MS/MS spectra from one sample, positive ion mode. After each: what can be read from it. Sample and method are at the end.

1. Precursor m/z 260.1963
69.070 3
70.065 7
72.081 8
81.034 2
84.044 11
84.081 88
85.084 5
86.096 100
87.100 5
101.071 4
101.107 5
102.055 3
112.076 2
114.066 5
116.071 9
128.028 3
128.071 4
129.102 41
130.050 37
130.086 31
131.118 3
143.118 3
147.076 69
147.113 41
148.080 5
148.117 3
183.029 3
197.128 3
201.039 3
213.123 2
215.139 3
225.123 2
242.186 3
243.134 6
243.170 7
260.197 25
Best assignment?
Likely H-Lys-Leu-OH, CC(C)CC(NC(=O)C(N)CCCCN)C(=O)O or a close isomer (C12H25N3O3, [M+H]+). Likely class: Carboxylic acids and derivatives. (p = 0.74). Elutes at 22 s.
Candidates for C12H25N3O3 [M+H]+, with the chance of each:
  Lysyl-Isoleucine, CCC(C)C(NC(=O)C(N)CCCCN)C(=O)O 0.09
  isoleucyl-lysine, CCC(C)C(N)C(=O)NC(CCCCN)C(=O)O 0.05
  H-Lys-Leu-OH, CC(C)CC(NC(=O)C(N)CCCCN)C(=O)O 0.05
  6-amino-2-(2-aminohexanoylamino)hexanoic acid, CCCCC(N)C(=O)NC(CCCCN)C(=O)O 0.03
  not listed 0.78
Peak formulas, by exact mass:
  260.197 C12H26N3O3+ (precursor)
  243.170 C12H23N2O3+ loss of NH3
  147.113 C6H15N2O2+
  147.076 C5H11N2O3+
  130.086 C6H12NO2+
  130.050 C5H8NO3+
  129.102 C6H13N2O+
  128.071 C6H10NO2+
  116.071 C5H10NO2+
  114.066 C4H8N3O+
  101.107 C5H13N2+
  86.096 C5H12N+
  84.081 C5H10N+
  84.044 C4H6NO+
  72.081 C4H10N+
  70.065 C4H8N+

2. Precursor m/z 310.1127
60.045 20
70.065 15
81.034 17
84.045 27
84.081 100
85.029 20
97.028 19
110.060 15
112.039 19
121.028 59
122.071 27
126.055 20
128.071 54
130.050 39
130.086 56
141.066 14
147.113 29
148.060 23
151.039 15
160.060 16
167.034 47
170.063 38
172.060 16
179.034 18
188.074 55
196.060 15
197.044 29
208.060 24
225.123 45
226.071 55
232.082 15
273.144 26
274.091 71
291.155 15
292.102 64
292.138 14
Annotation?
Tentatively N-acetylneuraminate, CC(=O)NC1C(O)CC(O)(C(=O)O)OC1C(O)C(O)CO or a related isomer (C11H19NO9, [M+H]+). (p = 0.52). Elutes at 19 s.
Candidates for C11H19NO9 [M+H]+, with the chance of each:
  N-acetylneuraminate, CC(=O)NC1C(O)CC(O)(C(=O)O)OC1C(O)C(O)CO 0.11
  Aceneuramic acid, CC(=O)NC(C(O)CC(=O)C(=O)O)C(O)C(O)C(O)CO 0.09
  CC(=O)NC1C(C(=O)O)OC(C(O)C(O)CO)C(O)C1O 0.03
  not listed 0.77
Peak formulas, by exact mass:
  292.102 C11H18NO8+ loss of H2O
  274.091 C11H16NO7+ loss of 2 H2O
  232.082 C9H14NO6+ loss of C2H6O3
  226.071 C10H12NO5+ loss of CH8O4
  208.060 C10H10NO4+
  197.044 C9H9O5+
  196.060 C9H10NO4+
  179.034 C9H7O4+
  172.060 C7H10NO4+
  167.034 C8H7O4+
  160.060 C6H10NO4+
  151.039 C8H7O3+
  148.060 C5H10NO4+
  130.086 C6H12NO2+
  130.050 C5H8NO3+
  128.071 C6H10NO2+
  126.055 C6H8NO2+
  121.028 C7H5O2+
  112.039 C5H6NO2+
  110.060 C6H8NO+
  97.028 C5H5O2+
  85.029 C4H5O2+
  84.081 C5H10N+
  84.045 C4H6NO+
  81.034 C5H5O+
  70.065 C4H8N+
  60.045 C2H6NO+

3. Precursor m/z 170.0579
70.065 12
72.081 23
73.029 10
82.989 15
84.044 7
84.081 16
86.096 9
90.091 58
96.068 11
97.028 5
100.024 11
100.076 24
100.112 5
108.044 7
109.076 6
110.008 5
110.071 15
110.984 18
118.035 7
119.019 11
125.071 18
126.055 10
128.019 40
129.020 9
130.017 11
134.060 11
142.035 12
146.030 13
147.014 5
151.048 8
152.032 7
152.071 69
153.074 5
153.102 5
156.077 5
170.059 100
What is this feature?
Tentative composition C9H9NNaO+. May be an in-source fragment. Much of the strong signal is not assigned to this ion. Elutes at 18 s.

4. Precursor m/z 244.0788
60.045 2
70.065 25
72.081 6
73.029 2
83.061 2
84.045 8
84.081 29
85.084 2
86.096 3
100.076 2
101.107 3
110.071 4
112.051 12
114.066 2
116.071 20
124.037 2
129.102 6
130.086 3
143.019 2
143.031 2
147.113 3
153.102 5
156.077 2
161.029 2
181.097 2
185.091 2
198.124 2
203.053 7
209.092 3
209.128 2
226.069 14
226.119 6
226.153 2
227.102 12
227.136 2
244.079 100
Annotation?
C8H15NNaO6+; most likely C8H15NO6 as [M+Na]+. No structure assigned. Likely class: Organooxygen compounds. (p = 0.85). Elutes at 18 s.
Candidates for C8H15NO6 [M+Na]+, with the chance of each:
  N-acetylglucosamine, CC(=O)NC1C(O)OC(CO)C(O)C1O 0.25
  CN(C=O)C1C(O)OC(CO)C(O)C1O 0.14
  N-Acetyl-D-Mannosamine, CC(=O)NC(C=O)C(O)C(O)C(O)CO 0.09
  not listed 0.52
Peak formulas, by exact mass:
  244.079 C8H15NNaO6+ (precursor)
  226.069 C8H13NNaO5+ loss of H2O
  203.053 C6H12NaO6+ loss of C2H3N
  143.031 C4H8NaO4+
  130.086 C6H12NO2+
  124.037 C4H7NNaO2+
  116.071 C5H10NO2+
  100.076 C5H10NO+
  86.096 C5H12N+
  84.081 C5H10N+
  84.045 C4H6NO+
  73.029 C3H5O2+
  72.081 C4H10N+
  70.065 C4H8N+
  60.045 C2H6NO+

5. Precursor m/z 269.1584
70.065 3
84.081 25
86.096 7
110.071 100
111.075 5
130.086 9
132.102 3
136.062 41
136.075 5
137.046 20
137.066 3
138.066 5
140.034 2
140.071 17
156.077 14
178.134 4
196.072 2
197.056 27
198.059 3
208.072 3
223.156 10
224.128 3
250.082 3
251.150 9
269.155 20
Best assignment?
By mass alone: 86.096 C5H12N+, 84.081 C5H10N+. Commonly read as 84.081 (lysine or pipecolate immonium), though other structures fit. No confident formula. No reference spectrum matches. Elutes at 22 s.

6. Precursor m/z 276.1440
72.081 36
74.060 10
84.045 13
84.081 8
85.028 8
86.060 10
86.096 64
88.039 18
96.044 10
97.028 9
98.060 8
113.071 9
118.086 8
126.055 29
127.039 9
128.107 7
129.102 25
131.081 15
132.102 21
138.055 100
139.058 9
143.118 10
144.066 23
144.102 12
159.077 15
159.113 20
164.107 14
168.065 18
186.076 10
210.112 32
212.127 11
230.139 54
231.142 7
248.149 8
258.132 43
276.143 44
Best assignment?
The ion is C12H22NO6+. A better scan would help confirm this. (p = 0.98). Elutes at 24 s.
Candidates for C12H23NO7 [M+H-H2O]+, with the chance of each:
  CC(C)CC(NC(C=O)C(O)C(O)C(O)CO)C(=O)O 0.23
  CC(C)CC(NCC(=O)C(O)C(O)C(O)CO)C(=O)O 0.05
  not listed 0.72
Peak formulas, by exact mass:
  276.143 C12H22NO6+ (precursor)
  258.132 C12H20NO5+ loss of H2O
  248.149 C11H22NO5+ loss of CO
  230.139 C11H20NO4+ loss of CH2O2
  212.127 C11H18NO3+ loss of CH2O2 + H2O
  210.112 C11H16NO3+ loss of CH6O3
  186.076 C8H12NO4+ loss of C4H10O2
  164.107 C10H14NO+
  144.102 C7H14NO2+
  144.066 C6H10NO3+
  138.055 C7H8NO2+
  132.102 C6H14NO2+
  128.107 C7H14NO+
  127.039 C6H7O3+
  126.055 C6H8NO2+
  118.086 C5H12NO2+
  98.060 C5H8NO+
  97.028 C5H5O2+
  96.044 C5H6NO+
  88.039 C3H6NO2+
  86.096 C5H12N+
  86.060 C4H8NO+
  85.028 C4H5O2+
  84.081 C5H10N+
  84.045 C4H6NO+
  74.060 C3H8NO+
  72.081 C4H10N+

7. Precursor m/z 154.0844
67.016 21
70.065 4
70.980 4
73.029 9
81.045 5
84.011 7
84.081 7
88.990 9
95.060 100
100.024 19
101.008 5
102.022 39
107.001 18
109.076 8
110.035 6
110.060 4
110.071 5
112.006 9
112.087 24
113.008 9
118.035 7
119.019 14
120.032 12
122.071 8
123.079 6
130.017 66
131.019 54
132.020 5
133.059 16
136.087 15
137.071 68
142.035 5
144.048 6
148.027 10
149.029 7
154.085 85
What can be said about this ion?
Tentative composition C6H13NNaO2+. This spectrum alone may not be enough to confirm it. Much of the strong signal is not assigned to this ion. Elutes at 18 s.

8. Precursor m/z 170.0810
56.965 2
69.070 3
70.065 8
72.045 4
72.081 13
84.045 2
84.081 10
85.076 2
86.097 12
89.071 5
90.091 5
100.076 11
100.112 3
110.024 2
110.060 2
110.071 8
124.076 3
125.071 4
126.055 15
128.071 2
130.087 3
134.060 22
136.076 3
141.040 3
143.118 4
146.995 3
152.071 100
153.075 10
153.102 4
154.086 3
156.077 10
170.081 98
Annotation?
Tentatively pyridoxine, Cc1ncc(CO)c(CO)c1O (C8H11NO3, [M+H]+). (p = 0.67). Elutes at 21 s.
Candidates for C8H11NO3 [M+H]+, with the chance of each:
  pyridoxine, Cc1ncc(CO)c(CO)c1O 0.67
  not listed 0.33
Peak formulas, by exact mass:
  170.081 C8H12NO3+ (precursor)
  152.071 C8H10NO2+ loss of H2O
  134.060 C8H8NO+ loss of 2 H2O
  126.055 C6H8NO2+ loss of C2H4O
  100.076 C5H10NO+ loss of C3H2O2
  86.097 C5H12N+ loss of C3O3
  84.081 C5H10N+ loss of C3H2O3
  72.081 C4H10N+ loss of C4H2O3
  70.065 C4H8N+

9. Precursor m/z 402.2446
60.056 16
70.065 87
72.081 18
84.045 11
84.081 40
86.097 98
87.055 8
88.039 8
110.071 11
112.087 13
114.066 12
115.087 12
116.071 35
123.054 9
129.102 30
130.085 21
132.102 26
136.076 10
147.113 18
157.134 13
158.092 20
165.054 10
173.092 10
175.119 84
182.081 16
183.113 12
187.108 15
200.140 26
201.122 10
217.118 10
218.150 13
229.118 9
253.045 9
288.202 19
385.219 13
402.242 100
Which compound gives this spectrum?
Precursor loses NH3 to 385.219. By mass alone: 173.092 C7H13N2O3+, 147.113 C6H15N2O2+, 116.071 C5H10NO2+, 115.087 C5H11N2O+, 88.039 C3H6NO2+, 87.055 C3H7N2O+, 86.097 C5H12N+, 84.081 C5H10N+, 84.045 C4H6NO+, 72.081 C4H10N+, 70.065 C4H8N+. Commonly read as 86.097 (leucine or isoleucine immonium), 84.081 (lysine or pipecolate immonium), 70.065 (proline immonium), though other structures fit. No confident formula. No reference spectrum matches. Elutes at 23 s.

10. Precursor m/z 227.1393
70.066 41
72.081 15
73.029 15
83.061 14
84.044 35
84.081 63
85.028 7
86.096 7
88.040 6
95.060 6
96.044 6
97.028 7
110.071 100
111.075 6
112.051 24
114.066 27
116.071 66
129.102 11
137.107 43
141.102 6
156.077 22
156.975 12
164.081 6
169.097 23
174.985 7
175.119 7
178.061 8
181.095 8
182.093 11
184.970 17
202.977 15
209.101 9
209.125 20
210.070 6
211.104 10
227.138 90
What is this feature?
C11H19N2O3+; most likely C11H18N2O3 as [M+H]+. No structure assigned. Likely class: Carboxylic acids and derivatives. A better scan would help confirm this. (p = 0.89). Elutes at 18 s.
Peak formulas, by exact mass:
  227.138 C11H19N2O3+ (precursor)
  182.093 C10H14O3+•
  169.097 C8H13N2O2+ loss of C3H6O
  141.102 C7H13N2O+ loss of C4H6O2
  137.107 C8H13N2+ loss of C3H6O3
  129.102 C6H13N2O+ loss of C5H6O2
  116.071 C5H10NO2+
  97.028 C5H5O2+
  96.044 C5H6NO+
  95.060 C5H7N2+
  88.040 C3H6NO2+
  86.096 C5H12N+
  85.028 C4H5O2+
  84.081 C5H10N+
  84.044 C4H6NO+
  83.061 C4H7N2+
  73.029 C3H5O2+
  72.081 C4H10N+
  70.066 C4H8N+

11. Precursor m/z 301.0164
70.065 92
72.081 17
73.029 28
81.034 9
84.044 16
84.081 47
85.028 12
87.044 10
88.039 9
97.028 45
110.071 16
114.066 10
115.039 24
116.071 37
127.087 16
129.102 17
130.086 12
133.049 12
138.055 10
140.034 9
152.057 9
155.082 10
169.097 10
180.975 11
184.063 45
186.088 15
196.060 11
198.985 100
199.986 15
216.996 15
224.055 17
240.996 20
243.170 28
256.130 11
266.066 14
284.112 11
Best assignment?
Precursor loses C2H4O2 to 240.996. By mass alone: 115.039 C5H7O3+, 88.039 C3H6NO2+, 87.044 C4H7O2+, 85.028 C4H5O2+, 84.081 C5H10N+, 84.044 C4H6NO+, 81.034 C5H5O+, 73.029 C3H5O2+, 72.081 C4H10N+, 70.065 C4H8N+. Commonly read as 84.081 (lysine or pipecolate immonium), 84.044 (glutamate or glutamine fragment), 70.065 (proline immonium), though other structures fit. No confident formula. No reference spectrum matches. Elutes at 20 s.

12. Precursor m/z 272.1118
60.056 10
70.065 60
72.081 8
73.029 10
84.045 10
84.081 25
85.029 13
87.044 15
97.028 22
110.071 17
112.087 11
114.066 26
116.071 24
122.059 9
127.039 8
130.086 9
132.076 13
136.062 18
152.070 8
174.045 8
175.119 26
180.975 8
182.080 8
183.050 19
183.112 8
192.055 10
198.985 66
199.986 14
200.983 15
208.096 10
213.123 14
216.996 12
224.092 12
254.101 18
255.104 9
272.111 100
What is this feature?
Tentative composition C12H18NO6+. A better scan would help confirm this. Elutes at 19 s.

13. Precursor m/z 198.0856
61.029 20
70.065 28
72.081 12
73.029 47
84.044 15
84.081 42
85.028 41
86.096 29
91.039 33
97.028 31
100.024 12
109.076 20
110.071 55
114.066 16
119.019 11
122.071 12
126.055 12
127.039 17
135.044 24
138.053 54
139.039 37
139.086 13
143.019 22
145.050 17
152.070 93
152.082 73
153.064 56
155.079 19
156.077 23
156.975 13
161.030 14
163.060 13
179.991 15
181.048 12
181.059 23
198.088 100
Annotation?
Precursor loses NH3 to 181.059, HNCO to 155.079, CH3NO to 153.064. By mass alone: 156.077 C6H10N3O2+, 139.039 C7H7O3+, 122.071 C6H8N3+, 109.076 C6H9N2+, 91.039 C3H7O3+, 85.028 C4H5O2+, 84.081 C5H10N+, 84.044 C4H6NO+, 73.029 C3H5O2+, 72.081 C4H10N+, 70.065 C4H8N+, 61.029 C2H5O2+. Commonly read as 84.081 (lysine or pipecolate immonium), 84.044 (glutamate or glutamine fragment), 70.065 (proline immonium), though other structures fit. No confident formula. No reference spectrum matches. Elutes at 18 s.

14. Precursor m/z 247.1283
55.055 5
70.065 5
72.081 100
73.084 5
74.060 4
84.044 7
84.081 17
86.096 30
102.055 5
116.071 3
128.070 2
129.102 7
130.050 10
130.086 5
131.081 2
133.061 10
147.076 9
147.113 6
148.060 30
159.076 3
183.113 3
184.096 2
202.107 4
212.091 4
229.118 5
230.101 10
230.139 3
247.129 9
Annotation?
C10H19N2O5+; most likely C10H18N2O5 as [M+H]+. No structure assigned. (p = 0.92). Elutes at 20 s.
Candidates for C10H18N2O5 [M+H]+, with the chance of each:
  Ile-Asp, CCC(C)C(N)C(=O)NC(CC(=O)O)C(=O)O 0.13
  Leu-Asp, CC(C)CC(N)C(=O)NC(CC(=O)O)C(=O)O 0.11
  Asp-Ile, CCC(C)C(NC(=O)C(N)CC(=O)O)C(=O)O 0.07
  not listed 0.69
Peak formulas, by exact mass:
  247.129 C10H19N2O5+ (precursor)
  229.118 C10H17N2O4+ loss of H2O
  212.091 C10H14NO4+ loss of H2O + NH3
  148.060 C5H10NO4+ loss of C5H9NO
  147.113 C6H15N2O2+
  147.076 C5H11N2O3+
  133.061 C4H9N2O3+
  130.086 C6H12NO2+
  130.050 C5H8NO3+
  129.102 C6H13N2O+
  102.055 C4H8NO2+
  86.096 C5H12N+
  84.081 C5H10N+
  84.044 C4H6NO+
  72.081 C4H10N+
  70.065 C4H8N+
  55.055 C4H7+

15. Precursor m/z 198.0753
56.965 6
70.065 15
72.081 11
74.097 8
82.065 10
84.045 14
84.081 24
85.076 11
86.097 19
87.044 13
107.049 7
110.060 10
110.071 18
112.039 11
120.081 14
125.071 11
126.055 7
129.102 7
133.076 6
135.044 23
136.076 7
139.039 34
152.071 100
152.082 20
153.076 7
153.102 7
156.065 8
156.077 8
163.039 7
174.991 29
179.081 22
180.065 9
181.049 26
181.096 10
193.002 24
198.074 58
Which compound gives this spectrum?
Precursor loses NH3 to 181.049, CH2O2 to 152.071. Formula candidates: C9H12NO4+ (score 0.86, explains 66%). Assuming C9H12NO4+: assigned ions: 181.049 C9H9O4+, 180.065 C9H10NO3+, 163.039 C9H7O3+, 156.065 C7H10NO3+, 152.071 C8H10NO2+, 139.039 C7H7O3+, 136.076 C8H10NO+, 135.044 C8H7O2+, 126.055 C6H8NO2+, 120.081 C8H10N+, 112.039 C5H6NO2+, 110.060 C6H8NO+, 107.049 C7H7O+, 87.044 C4H7O2+, 84.081 C5H10N+, 84.045 C4H6NO+, 82.065 C5H8N+, 70.065 C4H8N+. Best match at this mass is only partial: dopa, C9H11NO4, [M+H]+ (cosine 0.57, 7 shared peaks). Elutes at 23 s.

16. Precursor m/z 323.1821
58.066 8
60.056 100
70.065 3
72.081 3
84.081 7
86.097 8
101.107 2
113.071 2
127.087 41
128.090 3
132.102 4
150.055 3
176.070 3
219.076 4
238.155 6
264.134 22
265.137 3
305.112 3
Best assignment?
Tentative composition C14H23N6O3+. (p = 0.58). Elutes at 24 s.
Peak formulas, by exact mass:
  264.134 C13H18N3O3+ loss of CH5N3
  238.155 C12H20N3O2+ loss of C2H3N3O
  132.102 C6H14NO2+
  127.087 C6H11N2O+
  86.097 C5H12N+
  84.081 C5H10N+
  58.066 C3H8N+

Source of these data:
Organism: Mus musculus
Mass spectrometer: Q Exactive
Preparation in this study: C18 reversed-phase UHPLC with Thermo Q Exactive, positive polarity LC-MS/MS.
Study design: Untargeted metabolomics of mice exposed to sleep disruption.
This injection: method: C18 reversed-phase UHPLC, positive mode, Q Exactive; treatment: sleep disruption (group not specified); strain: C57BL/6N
Project: ONR MouseStudy
